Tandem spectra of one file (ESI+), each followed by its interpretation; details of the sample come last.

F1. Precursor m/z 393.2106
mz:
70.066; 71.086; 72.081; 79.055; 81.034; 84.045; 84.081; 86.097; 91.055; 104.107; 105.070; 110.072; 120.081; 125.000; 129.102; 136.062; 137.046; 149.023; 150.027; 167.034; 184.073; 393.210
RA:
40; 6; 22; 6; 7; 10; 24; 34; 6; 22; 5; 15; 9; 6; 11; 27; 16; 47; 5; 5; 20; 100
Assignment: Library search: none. No confident formula. Small ions: 120.081 C8H10N+, 110.072 C5H8N3+, 105.070 C8H9+, 104.107 C5H14NO+, 91.055 C7H7+, 86.097 C5H12N+, 84.081 C5H10N+, 84.045 C4H6NO+, 81.034 C5H5O+, 79.055 C6H7+, 72.081 C4H10N+, 71.086 C5H11+, 70.066 C4H8N+. Retention time: 130 s.

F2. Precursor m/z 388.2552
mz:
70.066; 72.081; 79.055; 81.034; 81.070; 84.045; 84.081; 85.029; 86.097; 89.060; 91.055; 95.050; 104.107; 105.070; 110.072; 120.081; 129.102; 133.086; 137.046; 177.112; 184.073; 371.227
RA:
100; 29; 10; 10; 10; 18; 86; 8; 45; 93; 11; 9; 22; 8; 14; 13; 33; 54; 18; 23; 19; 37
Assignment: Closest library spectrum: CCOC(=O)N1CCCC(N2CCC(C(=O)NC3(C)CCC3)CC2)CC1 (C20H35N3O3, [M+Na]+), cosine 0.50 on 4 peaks; too weak to name it. Formula candidates: C17H34N5O5+ 0.85. The first would be C17H33N5O5 as [M+H]+. Under C17H34N5O5+: fragments: 129.102 C6H13N2O+, 120.081 C8H10N+, 110.072 C5H8N3+, 105.070 C8H9+, 104.107 C5H14NO+, 95.050 C6H7O+, 91.055 C7H7+, 86.097 C5H12N+, 85.029 C4H5O2+, 84.081 C5H10N+, 84.045 C4H6NO+, 81.070 C6H9+, 81.034 C5H5O+, 79.055 C6H7+, 72.081 C4H10N+, 70.066 C4H8N+. Retention time: 130 s.

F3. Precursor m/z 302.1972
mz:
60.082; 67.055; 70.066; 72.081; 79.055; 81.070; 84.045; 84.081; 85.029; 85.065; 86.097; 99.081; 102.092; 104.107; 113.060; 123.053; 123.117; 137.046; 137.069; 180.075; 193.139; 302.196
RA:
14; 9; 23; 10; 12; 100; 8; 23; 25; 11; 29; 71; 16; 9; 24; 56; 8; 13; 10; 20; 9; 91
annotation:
C3H10N+; C5H7+; C4H8N+; C4H10N+; C6H7+; C6H9+; C4H6NO+; C5H10N+; C4H5O2+; C5H9O+; C5H12N+; C6H11O+; C5H12NO+; C5H14NO+; C6H9O2+; -; C9H15+; C4H9O5+; -; -; -; C15H28NO5+ precursor
Assignment: Best ion formula, uncertain: C15H28NO5+. A better scan would help confirm this. (p = 0.82). Retention time: 131 s.
Structure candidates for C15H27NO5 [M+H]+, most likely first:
- CC1CCCC(CC(=O)OC(CC(=O)[O-])C[N+](C)(C)C)O1 (in silico): 0.09
- not listed: 0.91

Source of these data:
Sample origin: Mus musculus
Acquired on: Q Exactive
Sample: material: heart slices; latitude and longitude as deposited: 35.19 N, 97.44 W; extract: methanol-water (1:1); method: C8 column, positive mode, Q Exactive
Project: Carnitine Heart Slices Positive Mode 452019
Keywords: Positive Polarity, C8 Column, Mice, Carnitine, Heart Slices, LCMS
